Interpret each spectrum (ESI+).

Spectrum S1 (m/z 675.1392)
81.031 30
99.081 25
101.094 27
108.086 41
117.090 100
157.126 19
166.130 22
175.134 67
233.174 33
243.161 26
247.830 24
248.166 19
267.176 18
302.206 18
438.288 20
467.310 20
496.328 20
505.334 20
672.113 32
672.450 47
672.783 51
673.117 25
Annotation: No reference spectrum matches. No confident formula. Observed at 565 s.

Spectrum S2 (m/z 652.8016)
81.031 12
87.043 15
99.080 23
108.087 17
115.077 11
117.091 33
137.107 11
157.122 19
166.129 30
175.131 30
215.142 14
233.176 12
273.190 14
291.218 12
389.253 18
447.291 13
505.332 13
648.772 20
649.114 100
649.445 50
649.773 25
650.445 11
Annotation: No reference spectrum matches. No confident formula. Small ions: 157.122 C9H17O2+, 137.107 C8H13N2+, 117.091 C6H13O2+, 99.080 C6H11O+. Observed at 569 s.

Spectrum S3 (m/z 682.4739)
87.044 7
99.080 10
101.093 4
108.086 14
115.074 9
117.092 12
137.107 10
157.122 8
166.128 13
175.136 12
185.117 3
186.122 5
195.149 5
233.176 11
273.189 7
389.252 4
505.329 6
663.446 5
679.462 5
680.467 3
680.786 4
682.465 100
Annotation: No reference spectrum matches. No confident formula. Small ions: 157.122 C9H17O2+, 137.107 C8H13N2+, 117.092 C6H13O2+, 87.044 C4H7O2+. Observed at 563 s.

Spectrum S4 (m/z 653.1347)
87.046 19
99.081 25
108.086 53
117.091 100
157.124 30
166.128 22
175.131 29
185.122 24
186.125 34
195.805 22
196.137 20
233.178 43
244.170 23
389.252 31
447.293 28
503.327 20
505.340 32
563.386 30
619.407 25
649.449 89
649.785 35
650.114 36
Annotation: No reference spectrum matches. No confident formula. Small ions: 117.091 C6H13O2+. Observed at 570 s.

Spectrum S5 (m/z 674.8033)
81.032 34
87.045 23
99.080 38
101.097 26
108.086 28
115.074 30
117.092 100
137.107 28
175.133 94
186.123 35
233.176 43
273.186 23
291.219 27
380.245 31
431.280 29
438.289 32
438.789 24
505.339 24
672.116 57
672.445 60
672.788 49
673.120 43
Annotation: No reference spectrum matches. No confident formula. Small ions: 137.107 C8H13N2+. Observed at 564 s.

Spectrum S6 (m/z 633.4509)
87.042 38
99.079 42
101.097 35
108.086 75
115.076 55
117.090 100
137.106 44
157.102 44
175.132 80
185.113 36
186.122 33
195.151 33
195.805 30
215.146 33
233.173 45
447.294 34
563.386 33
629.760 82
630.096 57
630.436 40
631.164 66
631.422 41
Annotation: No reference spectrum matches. No confident formula. Small ions: 157.102 C12H13+, 115.076 C6H11O2+. Observed at 558 s.

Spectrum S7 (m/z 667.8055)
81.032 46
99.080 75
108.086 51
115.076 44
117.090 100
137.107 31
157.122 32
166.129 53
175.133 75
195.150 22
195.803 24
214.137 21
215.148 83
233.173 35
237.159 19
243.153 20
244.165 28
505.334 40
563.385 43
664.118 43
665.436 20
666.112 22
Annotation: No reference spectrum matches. No confident formula. Small ions: 137.107 C8H13N2+. Observed at 566 s.

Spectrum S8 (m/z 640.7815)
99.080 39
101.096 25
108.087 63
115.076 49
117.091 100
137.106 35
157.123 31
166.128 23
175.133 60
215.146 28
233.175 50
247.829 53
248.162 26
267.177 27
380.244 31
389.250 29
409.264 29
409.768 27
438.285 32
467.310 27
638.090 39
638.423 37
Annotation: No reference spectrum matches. No confident formula. Small ions: 157.123 C9H17O2+, 115.076 C6H11O2+, 101.096 C6H13O+, 99.080 C6H11O+. Observed at 559 s.

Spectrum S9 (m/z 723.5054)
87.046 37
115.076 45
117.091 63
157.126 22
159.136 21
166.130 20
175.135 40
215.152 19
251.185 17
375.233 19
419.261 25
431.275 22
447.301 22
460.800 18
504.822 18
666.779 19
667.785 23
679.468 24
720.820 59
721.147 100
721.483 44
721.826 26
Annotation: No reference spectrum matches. No confident formula. Small ions: 117.091 C6H13O2+, 115.076 C6H11O2+. Observed at 567 s.

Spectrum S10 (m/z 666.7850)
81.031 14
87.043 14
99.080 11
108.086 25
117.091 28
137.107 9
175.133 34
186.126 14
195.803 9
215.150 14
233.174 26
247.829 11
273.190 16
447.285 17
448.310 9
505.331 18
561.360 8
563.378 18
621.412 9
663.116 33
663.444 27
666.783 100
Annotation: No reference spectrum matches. No confident formula. Small ions: 137.107 C8H13N2+, 117.091 C6H13O2+, 87.043 C4H7O2+. Observed at 570 s.

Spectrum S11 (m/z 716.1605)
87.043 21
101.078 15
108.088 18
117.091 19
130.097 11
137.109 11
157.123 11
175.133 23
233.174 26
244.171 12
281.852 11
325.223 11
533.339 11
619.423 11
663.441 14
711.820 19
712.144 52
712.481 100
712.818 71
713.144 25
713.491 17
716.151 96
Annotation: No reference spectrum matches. No confident formula. Small ions: 130.097 C5H12N3O+, 117.091 C6H13O2+. Observed at 568 s.

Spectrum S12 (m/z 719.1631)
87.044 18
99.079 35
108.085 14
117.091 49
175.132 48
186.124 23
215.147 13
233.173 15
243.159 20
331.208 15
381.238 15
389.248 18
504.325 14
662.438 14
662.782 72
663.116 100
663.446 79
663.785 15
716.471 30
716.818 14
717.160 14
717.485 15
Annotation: Ion formula probably C36H31O16+. A better scan would help confirm this. Some main peaks are unassigned, so the spectrum may be mixed. Observed at 559 s.

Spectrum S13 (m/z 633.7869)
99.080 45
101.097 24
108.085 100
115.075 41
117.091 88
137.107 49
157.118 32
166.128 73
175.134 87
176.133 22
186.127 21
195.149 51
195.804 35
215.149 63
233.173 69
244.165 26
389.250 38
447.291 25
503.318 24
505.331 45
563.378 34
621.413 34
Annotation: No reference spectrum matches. No confident formula. Small ions: 137.107 C8H13N2+, 117.091 C6H13O2+. Observed at 559 s.

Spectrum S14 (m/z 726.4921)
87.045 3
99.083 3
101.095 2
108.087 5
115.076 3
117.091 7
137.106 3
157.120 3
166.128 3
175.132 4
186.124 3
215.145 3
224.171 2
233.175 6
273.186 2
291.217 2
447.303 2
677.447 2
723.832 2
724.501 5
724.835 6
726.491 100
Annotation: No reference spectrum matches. No confident formula. Small ions: 115.076 C6H11O2+, 87.045 C4H7O2+. Observed at 556 s.

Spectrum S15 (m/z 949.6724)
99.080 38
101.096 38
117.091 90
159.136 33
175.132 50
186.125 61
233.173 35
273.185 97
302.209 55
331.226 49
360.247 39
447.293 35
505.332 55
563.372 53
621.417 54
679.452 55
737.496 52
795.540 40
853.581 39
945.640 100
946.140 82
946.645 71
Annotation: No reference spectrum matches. No confident formula. Small ions: 117.091 C6H13O2+, 101.096 C6H13O+, 99.080 C6H11O+. Observed at 562 s.

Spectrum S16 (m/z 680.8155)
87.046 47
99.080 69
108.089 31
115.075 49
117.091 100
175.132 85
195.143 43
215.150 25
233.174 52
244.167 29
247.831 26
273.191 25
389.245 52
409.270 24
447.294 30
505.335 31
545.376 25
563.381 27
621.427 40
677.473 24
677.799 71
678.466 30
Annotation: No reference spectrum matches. No confident formula. Small ions: 117.091 C6H13O2+, 115.075 C6H11O2+, 99.080 C6H11O+. Observed at 567 s.

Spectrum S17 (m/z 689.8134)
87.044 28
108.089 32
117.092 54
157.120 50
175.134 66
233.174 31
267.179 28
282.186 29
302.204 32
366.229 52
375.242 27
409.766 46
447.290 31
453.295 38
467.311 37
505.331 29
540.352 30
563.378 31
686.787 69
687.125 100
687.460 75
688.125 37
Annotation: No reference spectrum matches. No confident formula. Small ions: 87.044 C4H7O2+. Observed at 563 s.

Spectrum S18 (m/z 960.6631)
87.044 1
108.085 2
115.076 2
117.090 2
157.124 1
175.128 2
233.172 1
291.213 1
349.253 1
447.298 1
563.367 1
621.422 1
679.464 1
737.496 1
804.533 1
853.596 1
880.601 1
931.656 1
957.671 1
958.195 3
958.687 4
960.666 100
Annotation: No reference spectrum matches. No confident formula. Small ions: 115.076 C6H11O2+, 87.044 C4H7O2+. Observed at 560 s.

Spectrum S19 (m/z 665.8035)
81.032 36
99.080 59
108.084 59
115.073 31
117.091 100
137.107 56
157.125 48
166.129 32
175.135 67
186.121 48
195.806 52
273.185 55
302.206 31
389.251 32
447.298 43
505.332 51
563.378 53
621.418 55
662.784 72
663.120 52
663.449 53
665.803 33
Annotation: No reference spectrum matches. No confident formula. Small ions: 137.107 C8H13N2+, 117.091 C6H13O2+. Observed at 572 s.

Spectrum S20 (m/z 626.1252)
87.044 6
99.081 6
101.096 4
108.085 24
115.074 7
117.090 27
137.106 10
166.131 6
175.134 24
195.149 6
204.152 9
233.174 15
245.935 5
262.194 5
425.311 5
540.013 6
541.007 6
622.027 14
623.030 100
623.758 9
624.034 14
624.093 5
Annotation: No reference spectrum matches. No confident formula. Small ions: 99.081 C6H11O+, 87.044 C4H7O2+. Observed at 562 s.

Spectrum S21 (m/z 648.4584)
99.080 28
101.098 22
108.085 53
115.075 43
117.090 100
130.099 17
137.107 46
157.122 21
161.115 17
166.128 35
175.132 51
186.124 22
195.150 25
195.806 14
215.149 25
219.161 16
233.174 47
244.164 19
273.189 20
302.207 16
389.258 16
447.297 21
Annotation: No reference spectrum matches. No confident formula. Small ions: 157.122 C9H17O2+, 137.107 C8H13N2+. Observed at 556 s.

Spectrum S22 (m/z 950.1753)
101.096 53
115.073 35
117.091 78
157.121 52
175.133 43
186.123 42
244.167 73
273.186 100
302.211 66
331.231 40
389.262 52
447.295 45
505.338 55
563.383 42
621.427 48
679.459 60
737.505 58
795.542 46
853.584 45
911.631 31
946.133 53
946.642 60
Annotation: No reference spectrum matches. No confident formula. Small ions: 117.091 C6H13O2+, 101.096 C6H13O+. Observed at 563 s.
